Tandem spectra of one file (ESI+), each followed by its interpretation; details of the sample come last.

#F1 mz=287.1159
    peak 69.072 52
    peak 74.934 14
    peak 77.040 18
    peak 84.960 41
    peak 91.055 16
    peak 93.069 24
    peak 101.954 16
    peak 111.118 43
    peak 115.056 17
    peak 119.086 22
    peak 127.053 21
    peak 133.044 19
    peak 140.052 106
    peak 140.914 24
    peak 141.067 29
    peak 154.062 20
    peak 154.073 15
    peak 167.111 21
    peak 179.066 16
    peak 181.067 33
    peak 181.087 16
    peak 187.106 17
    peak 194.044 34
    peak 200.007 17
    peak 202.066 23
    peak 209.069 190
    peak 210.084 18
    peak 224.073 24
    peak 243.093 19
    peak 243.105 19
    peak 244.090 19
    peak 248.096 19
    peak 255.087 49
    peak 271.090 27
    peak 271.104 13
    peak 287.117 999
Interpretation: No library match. No confident formula. Precursor loses C6H6 to 209.069. By mass alone: 119.086 C9H11+, 111.118 C8H15+, 91.055 C7H7+. tR 194 s.

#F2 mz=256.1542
    peak 43.022 61
    peak 57.071 70 (C4H9+)
    peak 67.059 46
    peak 69.037 31
    peak 79.057 50
    peak 84.962 223
    peak 88.078 52
    peak 89.061 88 (C4H9O2+)
    peak 91.057 89
    peak 102.092 85 (C5H12NO+)
    peak 107.089 38
    peak 109.061 58
    peak 119.087 122 (C9H11+)
    peak 123.110 41
    peak 123.115 103
    peak 135.080 690 (C9H11O+)
    peak 136.020 65
    peak 140.916 155
    peak 147.117 282 (C11H15+)
    peak 151.117 171
    peak 163.077 71
    peak 164.018 36
    peak 175.113 529 (C12H15O+)
    peak 177.130 74
    peak 181.092 100
    peak 193.121 999 (C12H17O2+)
    peak 221.122 332
    peak 224.038 223
    peak 238.061 344
Interpretation: Best ion formula, uncertain: C13H22NO4+. Estimated probability 0.81. tR 210 s.

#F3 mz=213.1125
    peak 41.040 52 (C3H5+)
    peak 43.022 60
    peak 53.043 53
    peak 55.019 54
    peak 55.058 121
    peak 55.936 54
    peak 56.971 123
    peak 67.044 59
    peak 67.056 141
    peak 77.039 714 (C6H5+)
    peak 79.055 97 (C6H7+)
    peak 80.049 73 (C5H6N+)
    peak 82.982 66
    peak 84.960 259
    peak 90.041 69
    peak 91.053 173 (C7H7+)
    peak 92.053 78
    peak 93.044 53 (C5H5N2+)
    peak 93.060 263
    peak 94.052 514
    peak 95.060 212 (C5H7N2+)
    peak 97.101 54
    peak 105.046 112 (C6H5N2+)
    peak 105.071 74 (C8H9+)
    peak 107.050 56
    peak 107.067 94
    peak 108.072 85
    peak 120.055 521 (C6H6N3+)
    peak 121.010 80
    peak 121.064 360
    peak 121.073 90
    peak 123.042 60
    peak 167.105 117
    peak 195.035 101
    peak 196.089 165 (C12H10N3+)
    peak 213.114 999 (precursor)
Interpretation: Tentatively Chrysoidine G, Nc1ccc(N=Nc2ccccc2)c(N)c1 (C12H12N4, [M+H]+). Estimated probability 0.62. tR 184 s.
Structure candidates for C12H12N4 [M+H]+, most likely first: Chrysoidine G, Nc1ccc(N=Nc2ccccc2)c(N)c1 0.62; 2-phenyldiazenylbenzene-1,3-diamine, Nc1cccc(N)c1N=Nc1ccccc1 0.04; other 0.34

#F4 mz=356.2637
    peak 45.037 373
    peak 46.066 35
    peak 57.072 63
    peak 59.051 50
    peak 73.031 50
    peak 73.069 33
    peak 74.050 67
    peak 89.060 927 (C4H9O2+)
    peak 99.045 51 (C5H7O2+)
    peak 101.097 162 (C6H13O+)
    peak 117.094 56
    peak 133.087 618 (C6H13O3+)
    peak 138.062 61
    peak 145.122 451 (C8H17O2+)
    peak 161.095 123 (C11H13O+)
    peak 177.091 52 (C11H13O2+)
    peak 177.111 266 (C8H17O4+)
    peak 189.149 169 (C10H21O3+)
    peak 211.147 38
    peak 223.102 77
    peak 249.176 122
    peak 283.173 413
    peak 338.081 95
    peak 339.236 999 (C16H35O7+)
Interpretation: Tentatively CCCCOCCOCCOCCOCCOCCOCCO (C16H34O7, [M+NH4]+). Estimated probability 0.62. tR 234 s.
Structure candidates for C16H34O7 [M+NH4]+, most likely first: CCCCOCCOCCOCCOCCOCCOCCO 0.62; other 0.38

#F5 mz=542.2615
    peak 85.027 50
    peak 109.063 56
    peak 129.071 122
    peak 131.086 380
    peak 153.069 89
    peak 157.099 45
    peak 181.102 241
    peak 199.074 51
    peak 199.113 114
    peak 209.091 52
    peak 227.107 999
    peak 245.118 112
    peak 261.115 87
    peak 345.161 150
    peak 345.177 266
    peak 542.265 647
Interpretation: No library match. No confident formula. By mass alone: 131.086 C10H11+, 129.071 C10H9+. tR 210 s.

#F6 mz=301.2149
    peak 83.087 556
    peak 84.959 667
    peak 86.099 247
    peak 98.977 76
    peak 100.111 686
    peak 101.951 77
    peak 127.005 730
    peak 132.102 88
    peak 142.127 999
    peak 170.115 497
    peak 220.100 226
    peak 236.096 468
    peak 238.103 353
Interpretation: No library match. No confident formula. By mass alone: 100.111 C6H14N+, 83.087 C6H11+. tR 248 s.

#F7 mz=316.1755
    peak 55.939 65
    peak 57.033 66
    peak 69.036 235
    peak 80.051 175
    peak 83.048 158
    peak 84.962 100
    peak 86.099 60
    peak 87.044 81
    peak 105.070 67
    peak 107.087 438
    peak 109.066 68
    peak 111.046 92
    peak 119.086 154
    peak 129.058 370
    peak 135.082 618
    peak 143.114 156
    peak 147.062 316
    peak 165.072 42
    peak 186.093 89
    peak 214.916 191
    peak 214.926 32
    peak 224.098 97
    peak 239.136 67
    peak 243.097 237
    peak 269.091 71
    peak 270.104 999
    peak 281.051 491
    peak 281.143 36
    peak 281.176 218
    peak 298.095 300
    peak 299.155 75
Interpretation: Best ion formula, uncertain: C15H26NO6+. Another ion of the same compound would help confirm this. Much of the strong signal is not assigned to this ion. tR 208 s.

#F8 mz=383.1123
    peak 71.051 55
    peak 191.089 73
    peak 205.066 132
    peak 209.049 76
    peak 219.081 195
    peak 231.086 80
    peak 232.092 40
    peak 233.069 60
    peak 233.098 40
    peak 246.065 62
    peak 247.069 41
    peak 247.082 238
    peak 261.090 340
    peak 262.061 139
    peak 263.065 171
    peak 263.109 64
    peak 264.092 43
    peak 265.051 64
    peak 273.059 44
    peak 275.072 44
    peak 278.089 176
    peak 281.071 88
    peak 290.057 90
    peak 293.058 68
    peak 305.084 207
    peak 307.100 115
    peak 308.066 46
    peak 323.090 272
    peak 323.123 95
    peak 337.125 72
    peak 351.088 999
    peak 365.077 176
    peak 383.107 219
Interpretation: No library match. Tentative formulas, best first: C13H23N2O9S+ (score 0.25, explains 100%). Precursor loses CH4O to 351.088, C2H4O2 to 323.090. By mass alone: 71.051 C4H7O+. tR 237 s.

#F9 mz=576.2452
    peak 105.069 35
    peak 107.051 204 (C7H7O+)
    peak 129.072 122
    peak 131.087 39
    peak 141.069 47 (C11H9+)
    peak 155.085 84 (C12H11+)
    peak 165.061 87
    peak 166.078 44
    peak 171.117 111 (C13H15+)
    peak 181.101 440 (C14H13+)
    peak 183.120 38
    peak 185.093 31
    peak 197.091 47
    peak 199.076 80 (C13H11O2+)
    peak 199.110 143
    peak 209.095 73 (C15H13O+)
    peak 217.126 66
    peak 227.106 763 (C15H15O2+)
    peak 229.086 51 (C14H13O3+)
    peak 229.135 51
    peak 245.113 88
    peak 265.113 37
    peak 287.146 76 (C21H19O+)
    peak 315.132 100
    peak 333.149 545 (C22H21O3+)
    peak 351.156 750
    peak 361.146 171
    peak 379.156 999 (C23H23O5+)
Interpretation: Best ion formula, uncertain: C29H38NO11+. Estimated probability 0.60. tR 217 s.

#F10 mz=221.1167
    peak 43.021 256
    peak 56.968 118
    peak 69.034 162 (C4H5O+)
    peak 72.940 242
    peak 74.954 110
    peak 77.040 206
    peak 79.053 184 (C6H7+)
    peak 88.981 249
    peak 89.965 343
    peak 91.055 626 (C7H7+)
    peak 93.070 160 (C7H9+)
    peak 100.930 118
    peak 103.055 139 (C8H7+)
    peak 105.071 250 (C8H9+)
    peak 107.085 283 (C8H11+)
    peak 109.060 102
    peak 109.065 102 (C7H9O+)
    peak 115.053 210
    peak 116.057 147
    peak 117.070 159 (C9H9+)
    peak 117.939 223
    peak 119.086 235 (C9H11+)
    peak 128.062 133
    peak 131.046 168
    peak 133.064 169 (C9H9O+)
    peak 133.101 113 (C10H13+)
    peak 135.080 999 (C9H11O+)
    peak 142.080 163
    peak 145.105 106
    peak 151.111 108 (C10H15O+)
    peak 157.098 110
    peak 160.088 136
    peak 160.966 112
    peak 175.112 646 (C12H15O+)
    peak 206.161 112
    peak 221.117 203 (precursor)
Interpretation: Likely formula C13H16O3 ([M+H]+, ion C13H17O3+). Estimated probability 0.77. tR 203 s.
Structure candidates for C13H16O3 [M+H]+, most likely first: CC(=O)C=CC12OC1(C)C=CC(=O)C2(C)C 0.18; other 0.82

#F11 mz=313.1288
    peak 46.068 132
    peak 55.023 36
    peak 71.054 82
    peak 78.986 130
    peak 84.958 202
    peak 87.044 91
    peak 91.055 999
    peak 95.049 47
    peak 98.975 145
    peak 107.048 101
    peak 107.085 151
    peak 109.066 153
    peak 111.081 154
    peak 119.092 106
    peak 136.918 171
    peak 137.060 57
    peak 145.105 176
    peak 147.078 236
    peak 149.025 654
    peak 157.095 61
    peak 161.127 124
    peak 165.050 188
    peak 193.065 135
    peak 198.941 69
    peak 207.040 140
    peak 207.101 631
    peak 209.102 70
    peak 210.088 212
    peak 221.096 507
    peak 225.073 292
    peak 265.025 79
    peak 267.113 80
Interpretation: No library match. No confident formula. By mass alone: 109.066 C7H9O+, 91.055 C7H7+, 87.044 C4H7O2+. tR 201 s.

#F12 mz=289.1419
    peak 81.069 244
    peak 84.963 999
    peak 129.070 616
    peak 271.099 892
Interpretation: Best ion formula, uncertain: C12H26KO5+. Another ion of the same compound would help confirm this. tR 223 s.

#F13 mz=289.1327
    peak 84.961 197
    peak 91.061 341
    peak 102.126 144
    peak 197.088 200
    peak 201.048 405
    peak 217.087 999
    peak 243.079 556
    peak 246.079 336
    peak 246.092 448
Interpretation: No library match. Tentative formulas, best first: C11H21N4O3S+ (score 0.08, explains 85%). tR 208 s.

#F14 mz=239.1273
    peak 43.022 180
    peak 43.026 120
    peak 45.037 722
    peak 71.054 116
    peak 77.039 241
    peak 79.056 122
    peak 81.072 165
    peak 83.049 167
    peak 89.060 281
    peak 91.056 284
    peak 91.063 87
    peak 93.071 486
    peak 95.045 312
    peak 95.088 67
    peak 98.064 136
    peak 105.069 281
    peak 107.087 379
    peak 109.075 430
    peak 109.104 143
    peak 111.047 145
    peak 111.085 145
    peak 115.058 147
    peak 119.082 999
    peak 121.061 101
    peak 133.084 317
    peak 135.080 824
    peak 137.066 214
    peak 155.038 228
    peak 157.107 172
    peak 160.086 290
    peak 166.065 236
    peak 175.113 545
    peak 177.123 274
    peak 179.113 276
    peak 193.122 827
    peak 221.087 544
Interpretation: Best ion formula, uncertain: C13H19O4+. Much of the strong signal is not assigned to this ion. tR 203 s.

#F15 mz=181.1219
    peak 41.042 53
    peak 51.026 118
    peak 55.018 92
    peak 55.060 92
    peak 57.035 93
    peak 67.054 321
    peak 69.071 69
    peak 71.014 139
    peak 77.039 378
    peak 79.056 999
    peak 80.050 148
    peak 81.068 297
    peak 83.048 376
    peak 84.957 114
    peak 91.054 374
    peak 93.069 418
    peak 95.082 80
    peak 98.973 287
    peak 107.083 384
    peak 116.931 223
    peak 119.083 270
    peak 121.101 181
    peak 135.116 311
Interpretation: Composition C11H17O2+; not identified further. Much of the strong signal is not assigned to this ion. tR 221 s.

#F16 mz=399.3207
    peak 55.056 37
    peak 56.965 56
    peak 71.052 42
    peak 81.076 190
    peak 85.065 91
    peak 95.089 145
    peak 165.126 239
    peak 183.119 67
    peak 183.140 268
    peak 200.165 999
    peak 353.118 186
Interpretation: The ion at 200.165 would be the monomer if this is a proton-bound dimer. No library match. Tentative formulas, best first: C22H43N2O4+ (score 0.15, explains 47%). tR 244 s.

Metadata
Source given for the study: unidentified soil organisms
MS platform: TripleTOF 5600
Method: positive mode, TripleTOF 5600
Material: soil
Study: Nitrogen deposition soil samples
Keywords: untargeted soil metabolomics
Repository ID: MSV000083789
